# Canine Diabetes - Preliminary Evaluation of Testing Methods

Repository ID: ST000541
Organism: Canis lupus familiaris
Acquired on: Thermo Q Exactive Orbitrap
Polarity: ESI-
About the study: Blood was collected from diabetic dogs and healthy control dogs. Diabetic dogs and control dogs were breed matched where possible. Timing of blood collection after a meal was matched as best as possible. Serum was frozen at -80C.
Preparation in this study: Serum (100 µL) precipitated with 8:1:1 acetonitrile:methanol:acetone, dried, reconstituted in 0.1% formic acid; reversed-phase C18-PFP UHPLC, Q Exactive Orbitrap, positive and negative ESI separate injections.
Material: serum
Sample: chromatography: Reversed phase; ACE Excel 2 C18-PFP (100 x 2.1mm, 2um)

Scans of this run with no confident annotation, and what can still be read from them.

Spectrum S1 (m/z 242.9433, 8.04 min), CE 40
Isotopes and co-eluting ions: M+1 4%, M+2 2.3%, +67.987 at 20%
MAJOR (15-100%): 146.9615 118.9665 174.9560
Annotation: Likely inorganic or metal-containing ion. Estimated probability 0.80.

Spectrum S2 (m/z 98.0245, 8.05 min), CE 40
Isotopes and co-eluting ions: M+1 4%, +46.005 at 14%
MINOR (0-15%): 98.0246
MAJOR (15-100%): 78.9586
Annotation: Best ion formula, uncertain: C4H4NO2-. May be an in-source fragment. Much of the strong signal is not assigned to this ion.

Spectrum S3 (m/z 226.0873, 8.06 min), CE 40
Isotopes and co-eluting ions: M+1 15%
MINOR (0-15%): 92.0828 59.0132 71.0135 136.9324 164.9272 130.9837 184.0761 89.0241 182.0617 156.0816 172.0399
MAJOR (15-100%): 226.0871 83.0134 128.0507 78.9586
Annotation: Ion C14H12NO2-, likely [M-H]- of C14H13NO2; structure open. Estimated probability 0.74.
Peak assignments: 59.0132: C2H3O2-; 71.0135: C3H3O2-; 83.0134: C4H3O2-; 128.0507: C9H6N- (loss of C5H6O2); 156.0816: C11H10N- (loss of C3H2O2); 172.0399: C10H6NO2- (loss of C4H6); 182.0617: C12H8NO- (loss of C2H4O); 184.0761: C12H10NO- (loss of C2H2O); 226.0871: C14H12NO2- precursor
Candidates for C14H13NO2 [M-H]-, with the chance of each: 12% 6-(1H-indol-3-yl)hex-5-ene-2,4-dione, CC(=O)CC(=O)C=Cc1c[nH]c2ccccc12; 4% O=C1C=C(O)CC2N1c1ccccc1C21CC1; 84% none of these
